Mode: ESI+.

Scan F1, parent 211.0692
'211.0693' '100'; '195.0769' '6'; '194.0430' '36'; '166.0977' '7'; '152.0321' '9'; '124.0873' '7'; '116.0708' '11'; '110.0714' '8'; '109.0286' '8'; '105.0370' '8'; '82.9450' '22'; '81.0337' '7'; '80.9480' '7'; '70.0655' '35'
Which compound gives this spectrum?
[M+Na]+ of C7H12N2O4; a weak lead is Aceglutamide, CC(=O)NC(CCC(N)=O)C(=O)O or something close to it. Likely class: Carboxylic acids and derivatives. Confidence 0.62. tR 0.3 min.
Annotated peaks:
70.0655 C4H8N+
81.0337 C5H5O+
109.0286 C6H5O2+
116.0708 C5H10NO2+ loss of C2H2NNaO2
152.0321 C5H7NNaO3+ loss of C2H5NO
194.0430 C7H9NNaO4+ loss of NH3
211.0693 precursor
Candidates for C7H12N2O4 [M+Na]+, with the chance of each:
Aceglutamide, CC(=O)NC(CCC(N)=O)C(=O)O 0.25
other 0.75

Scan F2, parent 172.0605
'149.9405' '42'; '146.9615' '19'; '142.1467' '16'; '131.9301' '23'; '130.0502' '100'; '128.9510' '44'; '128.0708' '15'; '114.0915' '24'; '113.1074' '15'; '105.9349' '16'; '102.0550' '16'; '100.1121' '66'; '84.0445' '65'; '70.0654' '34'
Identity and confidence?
Ion formula C7H10NO4+; adduct and structure open. Some main peaks are unassigned, so the spectrum may be mixed. tR 0.3 min.

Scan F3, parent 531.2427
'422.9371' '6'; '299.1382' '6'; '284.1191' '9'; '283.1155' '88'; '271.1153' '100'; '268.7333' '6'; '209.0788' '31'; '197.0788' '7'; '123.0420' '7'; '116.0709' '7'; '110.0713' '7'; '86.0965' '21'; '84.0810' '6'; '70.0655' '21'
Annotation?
Small ions: 116.0709 C5H10NO2+, 110.0713 C5H8N3+, 86.0965 C5H12N+, 84.0810 C5H10N+, 70.0655 C4H8N+. Often a marker: 86.0965 (leucine or isoleucine immonium), 70.0655 (proline immonium); isomers are possible. tR 2.5 min.

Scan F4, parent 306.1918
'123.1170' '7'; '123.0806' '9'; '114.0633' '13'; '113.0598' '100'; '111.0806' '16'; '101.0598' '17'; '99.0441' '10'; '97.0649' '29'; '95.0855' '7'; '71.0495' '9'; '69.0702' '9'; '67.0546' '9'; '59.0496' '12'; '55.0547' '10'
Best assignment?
C14H28NO6+; most likely C14H24O6 as [M+NH4]+. No structure assigned. Confidence 0.77. tR 3.9 min.
Annotated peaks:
55.0547 C4H7+
59.0496 C3H7O+
67.0546 C5H7+
69.0702 C5H9+
71.0495 C4H7O+
95.0855 C7H11+
97.0649 C6H9O+
99.0441 C5H7O2+
101.0598 C5H9O2+
111.0806 C7H11O+
113.0598 C6H9O2+
123.1170 C9H15+

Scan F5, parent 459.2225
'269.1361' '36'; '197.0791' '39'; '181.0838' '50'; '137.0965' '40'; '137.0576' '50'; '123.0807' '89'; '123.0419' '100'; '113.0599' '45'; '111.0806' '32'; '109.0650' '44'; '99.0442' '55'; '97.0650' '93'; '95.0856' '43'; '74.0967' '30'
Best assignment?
Small ions: 137.0965 C9H13O+, 113.0599 C6H9O2+, 111.0806 C7H11O+, 109.0650 C7H9O+, 99.0442 C5H7O2+, 97.0650 C6H9O+, 95.0856 C7H11+, 74.0967 C4H12N+. tR 4.0 min.

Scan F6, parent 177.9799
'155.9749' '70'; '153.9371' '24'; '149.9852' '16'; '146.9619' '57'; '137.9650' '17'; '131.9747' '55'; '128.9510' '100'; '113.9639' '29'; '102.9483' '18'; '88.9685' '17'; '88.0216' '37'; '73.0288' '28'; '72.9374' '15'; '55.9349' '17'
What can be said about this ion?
Reads as inorganic or metal-containing ion. Confidence 0.80. tR 8.4 min.

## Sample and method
Source: Mus musculus
MS platform: Q Exactive
Sample metadata: material: feces; treatment: mono-colonized with Lactobacillus plantarum
Dataset: Mono-Colonized GF Reporter Mice
Repository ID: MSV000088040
